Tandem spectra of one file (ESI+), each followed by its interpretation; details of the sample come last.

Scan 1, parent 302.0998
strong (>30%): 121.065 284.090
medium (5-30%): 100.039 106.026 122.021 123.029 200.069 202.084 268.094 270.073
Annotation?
Composition C14H17NNaO5+; not identified further. Another ion of the same compound would help confirm this. Eluted at 355 s.

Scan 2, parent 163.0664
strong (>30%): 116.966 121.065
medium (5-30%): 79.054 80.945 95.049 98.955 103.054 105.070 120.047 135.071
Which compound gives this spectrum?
Neutral losses: CO to 135.071. Eluted at 318 s.

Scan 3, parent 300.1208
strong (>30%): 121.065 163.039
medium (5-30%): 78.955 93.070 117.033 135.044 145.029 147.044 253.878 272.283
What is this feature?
Likely formula C15H19NO4 ([M+Na]+, ion C15H19NNaO4+). Another ion of the same compound would help confirm this. Estimated probability 0.86. Eluted at 320 s.

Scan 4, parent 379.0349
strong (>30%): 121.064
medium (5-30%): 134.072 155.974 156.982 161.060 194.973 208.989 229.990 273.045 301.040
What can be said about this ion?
Low-mass fragments fit 121.064 C8H9O+. Eluted at 346 s.

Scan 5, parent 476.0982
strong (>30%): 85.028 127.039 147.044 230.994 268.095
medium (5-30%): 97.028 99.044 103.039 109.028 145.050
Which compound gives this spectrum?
Low-mass fragments fit 127.039 C6H7O3+, 103.039 C4H7O3+, 99.044 C5H7O2+, 97.028 C5H5O2+, 85.028 C4H5O2+. Eluted at 313 s.

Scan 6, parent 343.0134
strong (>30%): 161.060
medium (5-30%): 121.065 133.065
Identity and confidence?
Formula candidates: C15H13Cl2O5+ (71% of fragment height). Low-mass fragments fit 121.065 C8H9O+. Eluted at 353 s.

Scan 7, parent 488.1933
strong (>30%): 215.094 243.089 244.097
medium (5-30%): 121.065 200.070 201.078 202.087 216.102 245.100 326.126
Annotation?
Low-mass fragments fit 121.065 C8H9O+. Eluted at 355 s.

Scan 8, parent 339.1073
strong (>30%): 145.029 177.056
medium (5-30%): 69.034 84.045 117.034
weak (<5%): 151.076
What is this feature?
Low-mass fragments fit 84.045 C4H6NO+, 69.034 C4H5O+. Eluted at 312 s.

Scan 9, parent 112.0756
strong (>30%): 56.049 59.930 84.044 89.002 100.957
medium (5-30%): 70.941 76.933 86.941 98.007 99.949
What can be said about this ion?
Composition C6H10NO+; not identified further. Some main peaks are unassigned, so the spectrum may be mixed. Eluted at 347 s.

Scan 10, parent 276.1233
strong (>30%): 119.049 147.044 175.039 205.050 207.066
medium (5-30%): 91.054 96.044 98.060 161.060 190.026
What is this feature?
Peaks explained: 175.039 C10H7O3+, 147.044 C9H7O2+, 119.049 C8H7O+. [M+H]+ of C15H17NO4; a weak lead is COc1cc(C=CC(=O)N2CCCC2)cc2c1OCO2 or something close to it. Estimated probability 0.52. Eluted at 357 s.
Ranked candidates for C15H17NO4 [M+H]+: COc1cc(C=CC(=O)N2CCCC2)cc2c1OCO2, p=0.32 | something else, p=0.68

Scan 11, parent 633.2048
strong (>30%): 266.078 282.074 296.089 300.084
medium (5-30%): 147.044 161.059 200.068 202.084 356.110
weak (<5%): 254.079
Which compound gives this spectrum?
Formula candidates: C31H34N2NaO11+ (95% of fragment height). Eluted at 369 s.

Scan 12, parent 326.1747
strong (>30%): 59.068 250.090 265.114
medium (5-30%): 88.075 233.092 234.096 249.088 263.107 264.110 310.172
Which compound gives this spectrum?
Composition C20H24NO3+; not identified further. This scan alone may not settle the call. Some main peaks are unassigned, so the spectrum may be mixed. Eluted at 343 s.

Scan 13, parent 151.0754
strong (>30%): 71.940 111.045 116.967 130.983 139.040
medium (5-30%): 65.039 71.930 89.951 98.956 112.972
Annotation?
Fragments: 111.045 C6H7O2+, 65.039 C5H5+. Composition C9H11O2+; not identified further. Some main peaks are unassigned, so the spectrum may be mixed. Eluted at 372 s.

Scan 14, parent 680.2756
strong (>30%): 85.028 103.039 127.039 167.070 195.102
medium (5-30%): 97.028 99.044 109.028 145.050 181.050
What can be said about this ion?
Formula candidates: C29H46NO17+ (86% of fragment height). If right, neutral C29H42O17, [M+NH4]+. Low-mass fragments fit 167.070 C9H11O3+, 127.039 C6H7O3+, 103.039 C4H7O3+, 99.044 C5H7O2+, 85.028 C4H5O2+. Eluted at 378 s.

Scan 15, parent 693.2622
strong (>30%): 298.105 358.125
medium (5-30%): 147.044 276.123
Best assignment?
Formula candidates: C34H42N2NaO12+ (94% of fragment height). Eluted at 361 s.

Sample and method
Source: Piper
MS platform: Orbitrap ID-X
Preparation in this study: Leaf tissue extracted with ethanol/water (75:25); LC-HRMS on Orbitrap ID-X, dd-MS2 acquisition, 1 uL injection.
Extract: ethanol/water 75:25
Method: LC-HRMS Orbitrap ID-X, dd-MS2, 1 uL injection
Material: leaf
Title: Piper Plants LC-HRMS Screening
Tags: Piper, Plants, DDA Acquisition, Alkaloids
